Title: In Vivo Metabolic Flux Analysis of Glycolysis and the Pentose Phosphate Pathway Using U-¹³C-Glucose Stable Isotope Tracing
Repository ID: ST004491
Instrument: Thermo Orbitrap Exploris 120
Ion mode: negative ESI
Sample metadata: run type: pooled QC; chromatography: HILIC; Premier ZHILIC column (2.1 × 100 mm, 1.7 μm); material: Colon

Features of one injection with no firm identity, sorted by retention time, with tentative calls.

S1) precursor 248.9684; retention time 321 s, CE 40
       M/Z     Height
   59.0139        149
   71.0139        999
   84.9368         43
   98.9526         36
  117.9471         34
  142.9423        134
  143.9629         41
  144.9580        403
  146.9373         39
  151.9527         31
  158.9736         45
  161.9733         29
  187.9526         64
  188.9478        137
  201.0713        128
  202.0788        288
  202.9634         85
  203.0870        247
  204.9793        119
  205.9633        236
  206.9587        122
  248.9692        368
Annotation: Mass differences fit C2H2O to 206.9587, HNCO to 205.9633, CO2 to 204.9793, C2H4O2 to 188.9478.

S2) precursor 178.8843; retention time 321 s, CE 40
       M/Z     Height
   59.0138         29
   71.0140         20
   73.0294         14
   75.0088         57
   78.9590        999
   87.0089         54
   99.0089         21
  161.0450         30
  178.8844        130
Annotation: Not annotated.

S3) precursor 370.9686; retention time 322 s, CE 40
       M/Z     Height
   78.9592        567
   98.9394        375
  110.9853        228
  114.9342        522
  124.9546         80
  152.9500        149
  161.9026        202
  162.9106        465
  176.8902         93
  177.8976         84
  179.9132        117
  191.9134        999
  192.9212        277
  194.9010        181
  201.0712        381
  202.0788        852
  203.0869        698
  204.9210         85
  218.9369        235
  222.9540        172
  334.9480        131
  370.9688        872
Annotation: Likely inorganic or metal-containing ion.

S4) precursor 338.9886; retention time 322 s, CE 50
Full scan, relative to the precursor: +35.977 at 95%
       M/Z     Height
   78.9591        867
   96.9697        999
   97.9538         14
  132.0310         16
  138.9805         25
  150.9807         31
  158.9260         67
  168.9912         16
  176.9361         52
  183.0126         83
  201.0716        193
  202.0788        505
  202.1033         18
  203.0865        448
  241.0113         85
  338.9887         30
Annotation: Ion formula probably C6H13O12P2-.
Chance of each structure for C6H14O12P2 [M-H]-: 1,6-di-O-phosphono-fructose, O=C(COP(=O)(O)O)C(O)C(O)C(O)COP(=O)(O)O: 45%; something else: 55%
Peak assignments: 338.9887 C6H13O12P2- precursor; 241.0113 C6H10O8P- (loss of H3PO4); 96.9697 H2O4P-; 78.9591 O3P-

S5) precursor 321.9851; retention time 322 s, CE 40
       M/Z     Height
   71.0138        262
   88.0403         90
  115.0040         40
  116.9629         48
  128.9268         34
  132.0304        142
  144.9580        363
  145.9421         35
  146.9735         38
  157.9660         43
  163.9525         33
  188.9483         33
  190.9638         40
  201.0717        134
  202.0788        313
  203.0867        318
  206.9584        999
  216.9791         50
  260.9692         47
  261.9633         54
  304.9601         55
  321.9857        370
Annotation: Likely inorganic or metal-containing ion.

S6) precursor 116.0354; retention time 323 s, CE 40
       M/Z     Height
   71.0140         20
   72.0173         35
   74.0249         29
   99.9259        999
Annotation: Ion formula probably C4H6NO3-. The spectrum may be mixed.

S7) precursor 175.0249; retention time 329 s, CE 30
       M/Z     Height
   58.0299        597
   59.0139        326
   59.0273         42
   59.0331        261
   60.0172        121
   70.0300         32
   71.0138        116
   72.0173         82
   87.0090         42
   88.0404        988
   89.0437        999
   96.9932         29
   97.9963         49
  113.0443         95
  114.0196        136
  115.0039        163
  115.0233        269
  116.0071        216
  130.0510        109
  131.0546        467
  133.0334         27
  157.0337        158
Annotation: Ion formula probably C6H7O6-. Some main peaks are unassigned, so the spectrum may be mixed. The spectrum may be mixed.

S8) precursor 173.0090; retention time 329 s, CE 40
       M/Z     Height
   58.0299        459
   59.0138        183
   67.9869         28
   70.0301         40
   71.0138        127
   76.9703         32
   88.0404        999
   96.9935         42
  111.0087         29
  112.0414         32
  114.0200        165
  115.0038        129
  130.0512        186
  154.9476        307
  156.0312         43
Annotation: Likely formula C6H6O6 ([M-H]-, ion C6H5O6-). Some main peaks are unassigned, so the spectrum may be mixed.

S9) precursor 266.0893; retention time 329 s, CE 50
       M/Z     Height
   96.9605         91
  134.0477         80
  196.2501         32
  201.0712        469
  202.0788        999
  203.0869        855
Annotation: Ion formula probably C10H12N5O4-. Some main peaks are unassigned, so the spectrum may be mixed. The spectrum may be mixed.

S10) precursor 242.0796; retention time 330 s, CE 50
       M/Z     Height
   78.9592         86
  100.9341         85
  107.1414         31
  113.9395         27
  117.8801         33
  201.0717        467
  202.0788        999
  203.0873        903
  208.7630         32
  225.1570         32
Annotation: Ion formula probably C7H17NO6P-. This spectrum alone may not be enough to confirm it. Some main peaks are unassigned, so the spectrum may be mixed.

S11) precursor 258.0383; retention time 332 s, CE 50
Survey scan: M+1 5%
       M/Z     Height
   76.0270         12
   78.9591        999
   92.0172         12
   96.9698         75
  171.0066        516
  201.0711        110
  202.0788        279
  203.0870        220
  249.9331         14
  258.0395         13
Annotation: Likely formula C6H14NO8P ([M-H]-, ion C6H13NO8P-).
Chance of each structure for C6H14NO8P [M-H]-: glycero-3-phosphoserine, NC(COP(=O)(O)OCC(O)CO)C(=O)O: 45%; something else: 55%
Peak assignments: 258.0395 C6H13NO8P- precursor; 171.0066 C3H8O6P- (loss of C3H5NO2); 96.9698 H2O4P-; 78.9591 O3P-

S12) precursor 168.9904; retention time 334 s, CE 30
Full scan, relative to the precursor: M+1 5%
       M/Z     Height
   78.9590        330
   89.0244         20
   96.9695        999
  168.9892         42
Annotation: [M-H]- of C3H7O6P, probably Dihydroxyacetone phosphate, O=C(CO)COP(=O)(O)O.
Chance of each structure for C3H7O6P [M-H]-: Dihydroxyacetone phosphate, O=C(CO)COP(=O)(O)O: 78%; something else: 22%
Peak assignments: 168.9892 C3H6O6P- precursor; 96.9695 H2O4P- dihydrogen phosphate; 78.9590 O3P- metaphosphate

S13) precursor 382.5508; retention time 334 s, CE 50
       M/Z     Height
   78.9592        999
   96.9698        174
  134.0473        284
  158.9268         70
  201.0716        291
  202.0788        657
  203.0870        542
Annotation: Likely multiply charged ion. Another ion of the same compound would help confirm this.

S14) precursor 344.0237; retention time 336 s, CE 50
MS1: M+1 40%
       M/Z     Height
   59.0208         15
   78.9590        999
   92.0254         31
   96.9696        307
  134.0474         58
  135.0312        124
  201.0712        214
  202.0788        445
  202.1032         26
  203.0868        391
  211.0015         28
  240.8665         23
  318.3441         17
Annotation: Ion formula probably C6H17O12P2-. The selected precursor is its M+1 isotope peak.

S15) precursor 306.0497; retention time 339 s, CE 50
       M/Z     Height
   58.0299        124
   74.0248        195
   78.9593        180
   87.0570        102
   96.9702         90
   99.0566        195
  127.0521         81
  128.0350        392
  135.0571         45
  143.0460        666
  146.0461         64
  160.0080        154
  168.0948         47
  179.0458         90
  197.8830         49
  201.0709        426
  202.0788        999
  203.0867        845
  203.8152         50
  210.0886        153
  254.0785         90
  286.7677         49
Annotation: Ion formula probably C9H13N3O7P-. This spectrum alone may not be enough to confirm it. The spectrum may be mixed.

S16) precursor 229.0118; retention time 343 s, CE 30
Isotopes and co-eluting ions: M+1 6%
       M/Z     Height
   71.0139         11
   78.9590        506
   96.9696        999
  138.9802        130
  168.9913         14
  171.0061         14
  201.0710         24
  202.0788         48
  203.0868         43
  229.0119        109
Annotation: Tentatively Ribose-5-phosphate, O=CC(O)C(O)C(O)COP(=O)(O)O (C5H11O8P, [M-H]-).
Chance of each structure for C5H11O8P [M-H]-: Ribose-5-phosphate, O=CC(O)C(O)C(O)COP(=O)(O)O: 58%; Ribose 5-phosphate, O=P(O)(O)OCC1OC(O)C(O)C1O: 8%; something else: 34%
Peak assignments: 229.0119 C5H10O8P- precursor; 138.9802 C2H4O5P- (loss of C3H6O3); 96.9696 H2O4P-; 78.9590 O3P-

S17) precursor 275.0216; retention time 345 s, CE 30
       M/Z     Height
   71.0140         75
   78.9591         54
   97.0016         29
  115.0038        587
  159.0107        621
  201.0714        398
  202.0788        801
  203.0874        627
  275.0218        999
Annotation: Small ions: 115.0038 C4H3O4-, 71.0140 C3H3O2-.

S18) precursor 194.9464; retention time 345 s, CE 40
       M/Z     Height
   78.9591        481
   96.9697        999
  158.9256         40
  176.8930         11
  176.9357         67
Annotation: Likely inorganic or metal-containing ion.

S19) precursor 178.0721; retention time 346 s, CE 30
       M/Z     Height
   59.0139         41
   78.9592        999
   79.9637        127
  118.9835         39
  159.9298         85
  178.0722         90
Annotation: Ion formula C6H12NO5-; adduct and structure open. A better scan would help confirm this. Some main peaks are unassigned, so the spectrum may be mixed.

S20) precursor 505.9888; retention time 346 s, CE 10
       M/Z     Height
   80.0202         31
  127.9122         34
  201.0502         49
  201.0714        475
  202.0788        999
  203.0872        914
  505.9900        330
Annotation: Likely copper adduct ion: CuC13H18N3O12Cl-.

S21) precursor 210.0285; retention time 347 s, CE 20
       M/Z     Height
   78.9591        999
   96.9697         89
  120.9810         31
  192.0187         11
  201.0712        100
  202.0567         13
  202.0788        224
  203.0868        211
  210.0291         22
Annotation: Tentatively Phosphocreatine, CN(CC(=O)O)C(=N)NP(=O)(O)O (C4H10N3O5P, [M-H]-).
Chance of each structure for C4H10N3O5P [M-H]-: Phosphocreatine, CN(CC(=O)O)C(=N)NP(=O)(O)O: 64%; phosphono 2-[carbamimidoyl(methyl)amino]acetate, CN(CC(=O)OP(=O)(O)O)C(=N)N: 12%; something else: 24%
Peak assignments: 210.0291 C4H9N3O5P- precursor; 96.9697 H2O4P-; 78.9591 O3P-

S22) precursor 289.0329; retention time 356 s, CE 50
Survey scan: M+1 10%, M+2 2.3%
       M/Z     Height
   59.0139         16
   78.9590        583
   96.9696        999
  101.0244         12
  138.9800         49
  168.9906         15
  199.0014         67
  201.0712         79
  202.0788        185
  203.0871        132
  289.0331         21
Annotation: Tentatively Sedoheptulose 7-phosphate, O=C(CO)C(O)C(O)C(O)C(O)COP(=O)(O)O (C7H15O10P, [M-H]-).
Chance of each structure for C7H15O10P [M-H]-: Sedoheptulose 7-phosphate, O=C(CO)C(O)C(O)C(O)C(O)COP(=O)(O)O: 54%; O=P(O)(O)OCC1OC(O)(CO)C(O)C(O)C1O: 5%; something else: 41%
Peak assignments: 289.0331 C7H14O10P- precursor; 199.0014 C4H8O7P- (loss of C3H6O3); 138.9800 C2H4O5P-; 96.9696 H2O4P-; 78.9590 O3P-
